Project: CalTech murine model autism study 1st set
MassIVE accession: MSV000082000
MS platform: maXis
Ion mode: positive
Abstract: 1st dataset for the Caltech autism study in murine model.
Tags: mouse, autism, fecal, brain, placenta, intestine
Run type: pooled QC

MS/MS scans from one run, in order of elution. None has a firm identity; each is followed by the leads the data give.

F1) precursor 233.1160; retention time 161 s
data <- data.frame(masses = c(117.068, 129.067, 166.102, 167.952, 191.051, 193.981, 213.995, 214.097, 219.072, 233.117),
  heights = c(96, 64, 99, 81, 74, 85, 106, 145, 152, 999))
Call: Tentative composition C14H17O3+. This scan alone may not settle the call.

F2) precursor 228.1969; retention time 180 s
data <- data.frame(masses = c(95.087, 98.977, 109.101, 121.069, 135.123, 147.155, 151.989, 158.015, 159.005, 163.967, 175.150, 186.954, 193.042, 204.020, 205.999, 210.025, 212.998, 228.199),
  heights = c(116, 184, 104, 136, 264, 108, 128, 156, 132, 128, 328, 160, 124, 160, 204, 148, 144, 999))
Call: No confident formula. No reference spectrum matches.

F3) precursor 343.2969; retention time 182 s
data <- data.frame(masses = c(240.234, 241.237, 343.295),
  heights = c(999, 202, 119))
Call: The ion is C19H39N2O3+. This scan alone may not settle the call.

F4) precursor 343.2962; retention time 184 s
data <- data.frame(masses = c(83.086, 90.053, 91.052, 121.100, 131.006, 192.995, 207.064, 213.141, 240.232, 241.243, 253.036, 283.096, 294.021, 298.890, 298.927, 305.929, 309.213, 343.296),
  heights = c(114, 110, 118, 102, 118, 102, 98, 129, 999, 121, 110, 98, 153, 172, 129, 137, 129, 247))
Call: Tentative composition C19H39N2O3+.

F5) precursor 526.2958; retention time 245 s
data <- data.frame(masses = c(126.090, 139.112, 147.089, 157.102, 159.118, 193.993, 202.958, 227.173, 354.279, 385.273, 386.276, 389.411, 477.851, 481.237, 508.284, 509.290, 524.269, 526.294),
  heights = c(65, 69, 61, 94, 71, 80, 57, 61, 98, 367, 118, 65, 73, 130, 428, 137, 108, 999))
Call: Tentative composition C27H45NO7P+. This scan alone may not settle the call.

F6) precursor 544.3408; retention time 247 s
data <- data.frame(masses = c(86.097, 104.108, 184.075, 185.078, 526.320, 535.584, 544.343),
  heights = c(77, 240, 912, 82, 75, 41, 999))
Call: No confident formula. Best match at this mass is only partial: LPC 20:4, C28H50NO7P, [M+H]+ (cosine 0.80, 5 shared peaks).

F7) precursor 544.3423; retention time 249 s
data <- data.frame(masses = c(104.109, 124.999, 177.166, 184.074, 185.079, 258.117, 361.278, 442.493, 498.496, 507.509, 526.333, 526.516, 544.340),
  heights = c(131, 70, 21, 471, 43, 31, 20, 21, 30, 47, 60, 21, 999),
  ann = c(NA, "C2H6O4P+", NA, NA, NA, NA, NA, NA, NA, NA, NA, NA, "C28H51NO7P+ precursor"))
Call: Tentative composition C28H51NO7P+. Class: Glycerophospholipids.

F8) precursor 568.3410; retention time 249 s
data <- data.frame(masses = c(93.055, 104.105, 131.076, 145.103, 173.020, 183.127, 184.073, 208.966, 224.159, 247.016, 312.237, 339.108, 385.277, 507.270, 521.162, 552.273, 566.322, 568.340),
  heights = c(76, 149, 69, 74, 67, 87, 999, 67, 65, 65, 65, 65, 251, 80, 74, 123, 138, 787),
  ann = c("C3H9O3+", NA, NA, NA, "C3H10O6P+", NA, "C5H15NO4P+", NA, NA, NA, NA, NA, "C28H35N+•", NA, NA, NA, NA, "C30H51NO7P+ precursor"))
Call: Probably LPC 22:6, C30H50NO7P, as [M+H]+.

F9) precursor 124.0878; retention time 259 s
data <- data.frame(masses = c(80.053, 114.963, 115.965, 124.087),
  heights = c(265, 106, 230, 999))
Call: Tentative composition C6H10N3+. This scan alone may not settle the call.

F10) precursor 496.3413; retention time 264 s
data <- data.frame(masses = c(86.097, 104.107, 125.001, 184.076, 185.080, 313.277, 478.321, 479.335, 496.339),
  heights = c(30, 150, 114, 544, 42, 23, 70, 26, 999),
  ann = c(NA, "C5H14NO+", NA, "C12H10NO+", NA, NA, NA, NA, "C24H51NO7P+ precursor"))
Call: The ion is C24H51NO7P+. Class: Glycerophospholipids. This scan alone may not settle the call.

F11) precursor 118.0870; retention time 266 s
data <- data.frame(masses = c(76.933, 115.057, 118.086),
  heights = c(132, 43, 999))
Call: Tentative composition C5H12NO2+. This scan alone may not settle the call.

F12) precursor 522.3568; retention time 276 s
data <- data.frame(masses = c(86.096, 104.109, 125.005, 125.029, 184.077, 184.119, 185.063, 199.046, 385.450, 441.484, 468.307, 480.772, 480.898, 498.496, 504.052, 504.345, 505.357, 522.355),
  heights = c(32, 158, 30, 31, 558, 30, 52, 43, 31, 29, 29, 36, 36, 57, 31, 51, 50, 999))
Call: The ion is C26H53NO7P+.

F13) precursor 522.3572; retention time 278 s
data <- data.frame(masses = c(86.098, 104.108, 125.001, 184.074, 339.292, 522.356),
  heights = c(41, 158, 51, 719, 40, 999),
  ann = c(NA, NA, NA, "C12H10NO+", NA, "C26H53NO7P+ precursor"))
Call: The ion is C26H53NO7P+. This scan alone may not settle the call.

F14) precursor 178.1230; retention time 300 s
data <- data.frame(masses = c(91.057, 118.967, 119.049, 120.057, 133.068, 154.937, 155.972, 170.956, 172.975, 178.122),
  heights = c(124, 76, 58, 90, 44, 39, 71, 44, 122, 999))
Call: Tentative composition C11H16NO+.

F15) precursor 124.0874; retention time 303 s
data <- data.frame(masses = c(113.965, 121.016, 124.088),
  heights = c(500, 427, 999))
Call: Tentative composition C6H10N3+. This scan alone may not settle the call.

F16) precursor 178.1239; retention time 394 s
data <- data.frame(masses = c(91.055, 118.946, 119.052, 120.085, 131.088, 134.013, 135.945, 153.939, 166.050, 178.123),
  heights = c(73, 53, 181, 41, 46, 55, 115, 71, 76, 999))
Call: Tentative composition C11H16NO+. This scan alone may not settle the call.

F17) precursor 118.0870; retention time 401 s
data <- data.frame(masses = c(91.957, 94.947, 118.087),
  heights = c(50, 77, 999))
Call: Tentative composition C5H12NO2+. This scan alone may not settle the call.

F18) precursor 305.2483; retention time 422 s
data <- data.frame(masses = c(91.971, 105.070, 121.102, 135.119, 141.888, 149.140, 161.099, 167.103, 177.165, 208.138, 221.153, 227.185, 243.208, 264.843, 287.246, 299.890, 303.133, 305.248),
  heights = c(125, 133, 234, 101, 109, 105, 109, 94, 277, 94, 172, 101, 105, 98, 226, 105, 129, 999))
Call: Tentative composition C20H33O2+.

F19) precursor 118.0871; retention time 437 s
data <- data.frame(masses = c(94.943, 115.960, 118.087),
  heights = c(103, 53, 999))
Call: The ion is C5H12NO2+.

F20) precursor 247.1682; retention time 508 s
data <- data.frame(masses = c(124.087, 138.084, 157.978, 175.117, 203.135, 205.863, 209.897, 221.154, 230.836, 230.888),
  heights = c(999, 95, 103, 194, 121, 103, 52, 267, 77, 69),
  ann = c("C6H10N3+ (loss of C6H9N3)", NA, NA, NA, NA, NA, NA, NA, NA, NA))
Call: Tentative composition C12H19N6+. This scan alone may not settle the call.

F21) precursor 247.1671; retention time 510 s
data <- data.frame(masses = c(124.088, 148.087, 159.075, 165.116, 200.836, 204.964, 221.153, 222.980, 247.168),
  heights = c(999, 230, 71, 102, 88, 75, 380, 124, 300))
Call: Tentative composition C12H19N6+. This scan alone may not settle the call.

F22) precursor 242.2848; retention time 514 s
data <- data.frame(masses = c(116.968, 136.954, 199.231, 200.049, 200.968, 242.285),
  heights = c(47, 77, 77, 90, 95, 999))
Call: Tentative composition C16H36N+.

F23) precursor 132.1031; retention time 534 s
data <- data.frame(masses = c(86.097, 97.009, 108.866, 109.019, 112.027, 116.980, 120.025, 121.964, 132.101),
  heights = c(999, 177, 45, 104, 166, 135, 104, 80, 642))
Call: Mass differences fit CH2O2 to 86.097. No confident formula. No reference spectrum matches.

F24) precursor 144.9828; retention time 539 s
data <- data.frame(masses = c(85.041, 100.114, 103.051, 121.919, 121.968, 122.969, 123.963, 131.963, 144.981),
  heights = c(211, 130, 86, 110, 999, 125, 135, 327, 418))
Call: Likely inorganic or metal-containing ion. This scan alone may not settle the call.

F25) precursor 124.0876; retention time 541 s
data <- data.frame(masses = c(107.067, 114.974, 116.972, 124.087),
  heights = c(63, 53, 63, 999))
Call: Tentative composition C6H10N3+. This scan alone may not settle the call.
